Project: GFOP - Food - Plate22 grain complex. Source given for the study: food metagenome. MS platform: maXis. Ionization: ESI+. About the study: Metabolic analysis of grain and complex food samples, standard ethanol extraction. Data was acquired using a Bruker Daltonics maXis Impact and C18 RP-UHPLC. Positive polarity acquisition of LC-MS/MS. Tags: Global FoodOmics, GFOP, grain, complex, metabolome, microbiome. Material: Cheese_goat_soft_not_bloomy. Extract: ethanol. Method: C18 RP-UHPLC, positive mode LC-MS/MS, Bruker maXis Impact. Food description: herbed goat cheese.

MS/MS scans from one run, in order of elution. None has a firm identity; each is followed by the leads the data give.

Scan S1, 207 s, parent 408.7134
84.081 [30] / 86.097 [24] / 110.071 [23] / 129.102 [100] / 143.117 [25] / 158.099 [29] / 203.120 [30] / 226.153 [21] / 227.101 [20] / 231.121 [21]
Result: Fragments with one fitting formula: 86.097 C5H12N+, 84.081 C5H10N+.

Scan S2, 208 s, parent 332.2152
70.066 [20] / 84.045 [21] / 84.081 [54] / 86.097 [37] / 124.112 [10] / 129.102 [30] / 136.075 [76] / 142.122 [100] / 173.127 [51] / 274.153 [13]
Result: Tentatively Ser-Ile-Leu, CCC(C)C(NC(=O)C(N)CO)C(=O)NC(CC(C)C)C(=O)O or a related isomer (C15H29N3O5, [M+H]+). Class: Carboxylic acids and derivatives. This scan alone may not settle the call.
Peak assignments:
70.066 = C4H8N+
84.045 = C4H6NO+
84.081 = C5H10N+
86.097 = C5H12N+
124.112 = C8H14N+
129.102 = C6H13N2O+
136.075 = C8H10NO+ (C7H20N2O4 lost)
142.122 = C8H16NO+ (C7H14N2O4 lost)
173.127 = C8H17N2O2+ (C7H13NO3 lost)
Chance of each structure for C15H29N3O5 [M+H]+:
Ser-Ile-Ile, CCC(C)C(NC(=O)C(NC(=O)C(N)CO)C(C)CC)C(=O)O 14%
Ser-Ile-Leu, CCC(C)C(NC(=O)C(N)CO)C(=O)NC(CC(C)C)C(=O)O 9%
Ser-Leu-Leu, CC(C)CC(NC(=O)C(CC(C)C)NC(=O)C(N)CO)C(=O)O 4%
Ser-Leu-Ile, CCC(C)C(NC(=O)C(CC(C)C)NC(=O)C(N)CO)C(=O)O 3%
not listed 70%

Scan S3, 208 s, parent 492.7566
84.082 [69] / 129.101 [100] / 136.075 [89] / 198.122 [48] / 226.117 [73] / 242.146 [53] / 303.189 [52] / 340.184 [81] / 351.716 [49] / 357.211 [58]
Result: Fragments with one fitting formula: 84.082 C5H10N+.

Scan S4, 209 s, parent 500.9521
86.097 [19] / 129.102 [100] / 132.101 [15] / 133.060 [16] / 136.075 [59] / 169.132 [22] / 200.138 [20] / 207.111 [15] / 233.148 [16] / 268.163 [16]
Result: Fragments with one fitting formula: 86.097 C5H12N+.

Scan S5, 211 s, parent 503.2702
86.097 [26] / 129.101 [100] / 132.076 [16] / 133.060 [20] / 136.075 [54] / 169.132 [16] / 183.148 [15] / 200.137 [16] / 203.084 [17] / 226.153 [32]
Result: Fragments with one fitting formula: 86.097 C5H12N+.

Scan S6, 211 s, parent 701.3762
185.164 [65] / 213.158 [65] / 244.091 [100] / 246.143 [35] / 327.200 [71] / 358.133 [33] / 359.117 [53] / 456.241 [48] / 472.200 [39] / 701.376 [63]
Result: No annotation.

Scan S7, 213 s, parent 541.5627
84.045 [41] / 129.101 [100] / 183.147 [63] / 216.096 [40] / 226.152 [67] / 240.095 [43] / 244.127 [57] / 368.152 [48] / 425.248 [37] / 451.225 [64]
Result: Fragments with one fitting formula: 84.045 C4H6NO+.

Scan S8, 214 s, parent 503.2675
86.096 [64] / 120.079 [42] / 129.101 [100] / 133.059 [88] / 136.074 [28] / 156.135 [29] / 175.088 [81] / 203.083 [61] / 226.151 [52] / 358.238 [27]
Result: Fragments with one fitting formula: 86.096 C5H12N+.

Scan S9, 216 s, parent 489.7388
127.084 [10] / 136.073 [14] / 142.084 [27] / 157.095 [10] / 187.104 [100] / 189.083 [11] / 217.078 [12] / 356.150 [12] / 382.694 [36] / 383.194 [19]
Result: No confident match or formula.

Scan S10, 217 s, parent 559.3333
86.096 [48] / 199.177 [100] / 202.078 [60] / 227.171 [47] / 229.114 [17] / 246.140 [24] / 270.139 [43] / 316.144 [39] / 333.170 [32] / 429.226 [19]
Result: Fragments with one fitting formula: 86.096 C5H12N+.

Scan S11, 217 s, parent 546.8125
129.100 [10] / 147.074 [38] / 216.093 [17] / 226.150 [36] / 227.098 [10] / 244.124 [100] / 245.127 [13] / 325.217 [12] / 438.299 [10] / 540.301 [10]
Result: No confident match or formula.

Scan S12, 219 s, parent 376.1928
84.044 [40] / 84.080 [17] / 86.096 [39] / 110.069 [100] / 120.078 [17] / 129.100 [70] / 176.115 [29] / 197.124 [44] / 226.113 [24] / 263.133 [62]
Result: Fragments with one fitting formula: 86.096 C5H12N+, 84.080 C5H10N+.

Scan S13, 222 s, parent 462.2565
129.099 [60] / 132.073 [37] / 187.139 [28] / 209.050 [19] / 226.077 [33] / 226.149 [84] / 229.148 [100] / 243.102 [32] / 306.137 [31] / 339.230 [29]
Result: Unknown.

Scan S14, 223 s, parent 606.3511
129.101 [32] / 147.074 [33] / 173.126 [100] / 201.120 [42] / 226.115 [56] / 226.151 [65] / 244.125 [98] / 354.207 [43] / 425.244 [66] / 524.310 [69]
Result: No confident match or formula.

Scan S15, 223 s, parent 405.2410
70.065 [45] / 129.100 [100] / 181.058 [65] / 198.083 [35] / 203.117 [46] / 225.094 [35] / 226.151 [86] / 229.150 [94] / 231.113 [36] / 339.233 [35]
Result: Fragments with one fitting formula: 70.065 C4H8N+.

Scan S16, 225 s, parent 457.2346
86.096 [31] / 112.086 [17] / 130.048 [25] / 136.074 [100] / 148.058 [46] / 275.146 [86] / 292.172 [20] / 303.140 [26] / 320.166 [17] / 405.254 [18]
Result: Fragments with one fitting formula: 86.096 C5H12N+.

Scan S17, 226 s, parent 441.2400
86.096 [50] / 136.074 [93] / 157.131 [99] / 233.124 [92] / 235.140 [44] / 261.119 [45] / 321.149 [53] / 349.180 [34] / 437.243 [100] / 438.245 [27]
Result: Fragments with one fitting formula: 86.096 C5H12N+.

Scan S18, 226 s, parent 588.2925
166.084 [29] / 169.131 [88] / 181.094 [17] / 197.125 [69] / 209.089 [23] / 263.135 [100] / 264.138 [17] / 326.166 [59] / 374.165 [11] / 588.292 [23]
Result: No confident match or formula.

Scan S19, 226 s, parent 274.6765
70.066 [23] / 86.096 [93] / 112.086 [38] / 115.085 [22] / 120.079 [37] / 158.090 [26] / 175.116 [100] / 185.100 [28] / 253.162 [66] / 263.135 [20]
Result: Fragments with one fitting formula: 70.066 C4H8N+.

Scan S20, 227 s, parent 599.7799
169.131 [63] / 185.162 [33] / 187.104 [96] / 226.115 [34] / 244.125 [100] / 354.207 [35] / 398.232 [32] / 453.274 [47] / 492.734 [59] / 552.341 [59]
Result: Unknown.

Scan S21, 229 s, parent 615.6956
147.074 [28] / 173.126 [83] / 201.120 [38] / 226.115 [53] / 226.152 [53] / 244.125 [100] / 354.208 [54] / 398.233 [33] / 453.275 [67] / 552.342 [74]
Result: Unassigned.

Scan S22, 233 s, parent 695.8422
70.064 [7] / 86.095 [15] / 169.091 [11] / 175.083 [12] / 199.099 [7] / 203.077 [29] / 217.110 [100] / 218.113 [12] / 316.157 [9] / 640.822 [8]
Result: Fragments with one fitting formula: 86.095 C5H12N+, 70.064 C4H8N+.

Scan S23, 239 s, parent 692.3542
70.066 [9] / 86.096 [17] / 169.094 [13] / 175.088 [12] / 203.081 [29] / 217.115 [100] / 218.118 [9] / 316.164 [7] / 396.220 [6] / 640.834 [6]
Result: Fragments with one fitting formula: 86.096 C5H12N+, 70.066 C4H8N+.

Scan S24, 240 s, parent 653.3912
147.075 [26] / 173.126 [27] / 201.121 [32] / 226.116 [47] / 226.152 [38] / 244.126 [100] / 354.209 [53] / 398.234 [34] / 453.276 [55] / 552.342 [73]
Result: Fragments with one fitting formula: 147.075 C5H11N2O3+.

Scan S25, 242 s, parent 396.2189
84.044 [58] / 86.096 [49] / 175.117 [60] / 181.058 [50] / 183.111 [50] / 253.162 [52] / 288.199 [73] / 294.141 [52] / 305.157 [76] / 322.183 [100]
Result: Losses from the precursor: C3H9NO2 to 305.157. Fragments with one fitting formula: 86.096 C5H12N+.

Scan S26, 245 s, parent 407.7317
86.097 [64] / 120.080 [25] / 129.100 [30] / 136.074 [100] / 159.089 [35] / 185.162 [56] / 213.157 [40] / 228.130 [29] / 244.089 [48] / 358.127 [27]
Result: Fragments with one fitting formula: 86.097 C5H12N+.

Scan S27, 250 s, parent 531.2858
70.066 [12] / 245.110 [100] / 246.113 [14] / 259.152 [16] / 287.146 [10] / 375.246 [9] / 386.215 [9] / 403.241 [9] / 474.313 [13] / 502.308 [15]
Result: Fragments with one fitting formula: 70.066 C4H8N+. Tentative formulas, best first: C29H43N2O5S+ (score 0.28, explains 87%).

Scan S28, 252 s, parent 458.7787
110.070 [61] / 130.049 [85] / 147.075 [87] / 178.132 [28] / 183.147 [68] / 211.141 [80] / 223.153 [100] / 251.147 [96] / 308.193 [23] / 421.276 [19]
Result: Fragments with one fitting formula: 147.075 C5H11N2O3+.

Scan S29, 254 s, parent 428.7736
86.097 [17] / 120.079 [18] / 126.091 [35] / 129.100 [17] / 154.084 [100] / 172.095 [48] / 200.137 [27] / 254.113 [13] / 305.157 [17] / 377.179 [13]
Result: Fragments with one fitting formula: 86.097 C5H12N+.

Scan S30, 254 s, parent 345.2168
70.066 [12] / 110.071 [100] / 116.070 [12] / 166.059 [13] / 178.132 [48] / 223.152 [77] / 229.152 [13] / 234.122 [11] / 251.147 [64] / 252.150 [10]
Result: Reads as magnesium adduct ion (MgC13H34N2O5Na+).

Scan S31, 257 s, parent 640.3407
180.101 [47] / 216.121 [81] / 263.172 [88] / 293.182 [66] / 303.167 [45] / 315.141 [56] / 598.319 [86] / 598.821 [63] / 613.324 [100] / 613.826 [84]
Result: No annotation.

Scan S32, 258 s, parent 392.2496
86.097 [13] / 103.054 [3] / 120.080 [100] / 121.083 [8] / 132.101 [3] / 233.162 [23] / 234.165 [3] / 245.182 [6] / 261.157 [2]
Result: Tentatively Phe-Leu-Ile, CCC(C)C(NC(=O)C(CC(C)C)NC(=O)C(N)Cc1ccccc1)C(=O)O or a related isomer (C21H33N3O4, [M+H]+). Class: Polypeptides. This scan alone may not settle the call.
Peak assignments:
86.097 = C5H12N+
120.080 = C8H10N+

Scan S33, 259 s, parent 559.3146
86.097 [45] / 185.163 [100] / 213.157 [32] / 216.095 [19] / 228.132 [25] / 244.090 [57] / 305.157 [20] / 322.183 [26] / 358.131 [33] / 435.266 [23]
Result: Fragments with one fitting formula: 86.097 C5H12N+.

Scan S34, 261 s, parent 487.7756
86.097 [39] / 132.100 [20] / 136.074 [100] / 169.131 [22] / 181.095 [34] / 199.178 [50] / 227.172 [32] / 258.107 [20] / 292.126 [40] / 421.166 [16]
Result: Fragments with one fitting formula: 86.097 C5H12N+.
